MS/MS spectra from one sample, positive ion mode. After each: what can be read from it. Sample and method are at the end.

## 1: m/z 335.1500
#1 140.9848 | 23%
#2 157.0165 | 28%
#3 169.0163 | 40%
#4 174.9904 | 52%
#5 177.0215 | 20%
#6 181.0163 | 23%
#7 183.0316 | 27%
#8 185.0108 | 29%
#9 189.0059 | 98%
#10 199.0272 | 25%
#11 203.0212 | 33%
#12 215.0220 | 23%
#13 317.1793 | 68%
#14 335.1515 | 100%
Reads as nickel adduct ion (NiC16H27N3O+). Elutes at 379 s.

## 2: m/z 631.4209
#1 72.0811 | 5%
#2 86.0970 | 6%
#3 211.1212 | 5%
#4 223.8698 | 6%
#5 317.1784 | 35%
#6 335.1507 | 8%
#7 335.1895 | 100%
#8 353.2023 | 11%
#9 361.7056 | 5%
By mass alone: 86.0970 C5H12N+, 72.0811 C4H10N+. Elutes at 379 s.

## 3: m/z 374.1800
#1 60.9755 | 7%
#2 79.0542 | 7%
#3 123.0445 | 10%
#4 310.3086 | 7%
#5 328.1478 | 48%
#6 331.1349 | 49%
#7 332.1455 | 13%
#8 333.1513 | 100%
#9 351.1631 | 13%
Likely metal adduct ion. Elutes at 379 s.

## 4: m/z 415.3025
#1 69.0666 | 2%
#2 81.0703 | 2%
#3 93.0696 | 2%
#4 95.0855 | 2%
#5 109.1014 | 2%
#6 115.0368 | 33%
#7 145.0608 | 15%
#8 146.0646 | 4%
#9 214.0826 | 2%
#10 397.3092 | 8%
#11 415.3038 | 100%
By mass alone: 145.0608 C5H9N2O3+, 109.1014 C8H13+, 95.0855 C7H11+, 93.0696 C7H9+, 81.0703 C6H9+. Formula candidates: C19H39N6O4+ 0.12. Elutes at 380 s.

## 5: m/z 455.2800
#1 83.0858 | 8% "C6H11+"
#2 97.1013 | 6% "C7H13+"
#3 98.9843 | 40% "H4O4P+"
#4 155.0106 | 100% "C3H8O5P+"
#5 173.0216 | 14% "C3H10O6P+"
#6 229.0471 | 11% "C6H14O7P+"
Tentatively the lipid LPG O-15:1 (C21H43O8P, [M+H]+). Elutes at 381 s.

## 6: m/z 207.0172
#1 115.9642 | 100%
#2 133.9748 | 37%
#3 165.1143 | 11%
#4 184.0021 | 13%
Likely inorganic or metal-containing ion. A better scan would help confirm this. Elutes at 381 s.

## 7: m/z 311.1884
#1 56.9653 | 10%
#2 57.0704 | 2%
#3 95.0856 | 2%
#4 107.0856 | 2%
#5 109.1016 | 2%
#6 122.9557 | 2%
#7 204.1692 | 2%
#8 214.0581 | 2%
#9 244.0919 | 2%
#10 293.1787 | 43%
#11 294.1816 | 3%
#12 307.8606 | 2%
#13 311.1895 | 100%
Precursor loses H2O to 293.1787. Formula candidates: C16H28N2O2P+ 0.74. Top candidate: [M+H]+ of C16H27N2O2P. Elutes at 382 s.

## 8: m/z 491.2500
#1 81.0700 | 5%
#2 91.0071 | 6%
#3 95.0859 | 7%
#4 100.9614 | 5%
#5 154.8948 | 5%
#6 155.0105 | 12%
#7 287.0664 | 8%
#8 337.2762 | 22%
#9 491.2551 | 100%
By mass alone: 95.0859 C7H11+, 81.0700 C6H9+. Elutes at 383 s.

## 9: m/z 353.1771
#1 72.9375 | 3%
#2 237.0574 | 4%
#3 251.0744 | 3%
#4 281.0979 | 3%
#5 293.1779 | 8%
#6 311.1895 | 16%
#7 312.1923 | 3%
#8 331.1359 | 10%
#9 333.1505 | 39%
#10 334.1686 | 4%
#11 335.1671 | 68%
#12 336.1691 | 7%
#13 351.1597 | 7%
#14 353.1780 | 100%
Precursor loses H2O to 335.1671. Formula candidates: C20H22FN4O+ 0.71. Top candidate: [M+H]+ of C20H21FN4O. Under C20H22FN4O+: assigned ions: 335.1671 C20H20FN4+, 237.0574 C13H6FN4+. Elutes at 384 s.

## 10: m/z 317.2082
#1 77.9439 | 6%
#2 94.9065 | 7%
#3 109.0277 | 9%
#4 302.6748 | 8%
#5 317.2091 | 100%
Tentative composition C18H30NaO3+. A better scan would help confirm this. Elutes at 385 s.

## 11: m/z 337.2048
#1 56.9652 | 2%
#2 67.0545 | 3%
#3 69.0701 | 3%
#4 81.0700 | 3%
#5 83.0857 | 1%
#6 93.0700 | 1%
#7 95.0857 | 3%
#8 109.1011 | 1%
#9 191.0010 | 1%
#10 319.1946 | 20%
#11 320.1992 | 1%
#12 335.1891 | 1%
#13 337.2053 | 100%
Precursor loses H2O to 319.1946. By mass alone: 109.1011 C8H13+, 95.0857 C7H11+, 93.0700 C7H9+, 83.0857 C6H11+, 81.0700 C6H9+, 69.0701 C5H9+, 67.0545 C5H7+. Formula candidates: C17H29N4OS+ 0.43. Elutes at 385 s.

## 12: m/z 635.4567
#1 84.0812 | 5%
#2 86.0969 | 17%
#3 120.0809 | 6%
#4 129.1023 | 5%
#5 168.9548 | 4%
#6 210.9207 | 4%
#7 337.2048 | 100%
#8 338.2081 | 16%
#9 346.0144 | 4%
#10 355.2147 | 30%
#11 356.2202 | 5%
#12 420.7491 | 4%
By mass alone: 120.0809 C8H10N+, 86.0969 C5H12N+. Elutes at 386 s.

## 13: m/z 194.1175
#1 58.0656 | 21% "C3H8N+"
#2 135.0442 | 70% "C8H7O2+"
#3 194.1178 | 100% "C11H16NO2+ precursor"
Tentatively (4-carboxyphenyl)methyl-trimethylazanium, C[N+](C)(C)Cc1ccc(C(=O)O)cc1 (C11H16NO2, [M]+). Elutes at 389 s.
Ranked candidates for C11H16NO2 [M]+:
(4-carboxyphenyl)methyl-trimethylazanium, C[N+](C)(C)Cc1ccc(C(=O)O)cc1 0.57
(3-carboxyphenyl)methyl-trimethylazanium, C[N+](C)(C)Cc1cccc(C(=O)O)c1 0.06
other 0.37

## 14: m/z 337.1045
#1 55.8897 | 3%
#2 69.0703 | 6% "C5H9+"
#3 79.0544 | 4% "C6H7+"
#4 81.0702 | 7% "C6H9+"
#5 91.9265 | 4%
#6 93.0699 | 5% "C7H9+"
#7 95.0857 | 6% "C7H11+"
#8 123.0441 | 71% "C7H7O2+"
#9 186.8117 | 4%
#10 198.9677 | 5%
#11 277.2174 | 4%
#12 305.7341 | 3%
#13 319.1942 | 37%
#14 337.1054 | 100% "C18H18NaO5+ precursor"
Likely formula C18H18O5 ([M+Na]+, ion C18H18NaO5+). A better scan would help confirm this. Elutes at 391 s.

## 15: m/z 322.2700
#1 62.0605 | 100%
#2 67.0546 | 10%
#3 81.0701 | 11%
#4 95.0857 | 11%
By mass alone: 95.0857 C7H11+, 81.0701 C6H9+, 67.0546 C5H7+, 62.0605 C2H8NO+. Elutes at 391 s.

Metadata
Organism: Mus musculus
Instrument: Q Exactive
Extract: methanol-water (1:1)
Method: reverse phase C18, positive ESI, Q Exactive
Project: ABX 3D Mouse Plates 1-16
